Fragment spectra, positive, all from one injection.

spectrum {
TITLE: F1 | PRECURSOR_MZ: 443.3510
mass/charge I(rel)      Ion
145.1031    100
189.1632    99          C14H21+
147.1163    93
107.0858    87          C8H11+
123.1170    85          C9H15+
161.1320    73          C12H17+
173.0973    63
135.1154    62
163.1483    59          C12H19+
121.1004    55
187.1112    52          C13H15O+
137.1297    48
149.1330    48          C11H17+
187.1474    46          C14H19+
95.0876     45
207.1748    43          C14H23O+
131.0839    40
407.3289    40          C29H43O+ loss of 2 H2O
219.1756    39
241.1934    39
175.1462    39
191.1085    37
}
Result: Best ion formula, uncertain: C29H47O3+. A better scan would help confirm this. (p = 0.88). Elutes at 7.0 min.

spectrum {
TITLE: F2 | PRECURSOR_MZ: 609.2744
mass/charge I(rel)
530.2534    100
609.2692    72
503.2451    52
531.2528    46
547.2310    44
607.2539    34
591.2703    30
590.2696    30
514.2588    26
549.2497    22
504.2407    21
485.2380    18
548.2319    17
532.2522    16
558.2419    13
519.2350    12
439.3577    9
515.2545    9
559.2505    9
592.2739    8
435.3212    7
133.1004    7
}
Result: No formula scored well. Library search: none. Elutes at 7.1 min.

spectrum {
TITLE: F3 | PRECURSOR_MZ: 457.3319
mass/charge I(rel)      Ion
189.1653    100
109.1020    93          C8H13+
201.1655    73
340.2758    73          C24H36O+•
191.1774    73
457.3318    69          C29H45O4+ precursor
173.1322    68          C13H17+
133.1006    66
175.1490    66          C13H19+
203.1791    63          C15H23+
161.1324    61          C12H17+
121.1010    61
147.1169    60
119.0841    59
149.1319    55          C11H17+
135.1174    52
95.0842     49
215.1795    45          C16H23+
157.1025    44
177.1628    43          C13H21+
145.0999    42
123.1164    41          C9H15+
}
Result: Best ion formula, uncertain: C29H45O4+. (p = 0.57). Elutes at 7.1 min.

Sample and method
Species: Atta texana
Instrument: maXis
This injection: extract: dichloromethane-methanol (2:1); method: C18 reversed phase LC, maXis Q-TOF, ESI positive; material: fungus garden; setting: fungus garden layer D
Project: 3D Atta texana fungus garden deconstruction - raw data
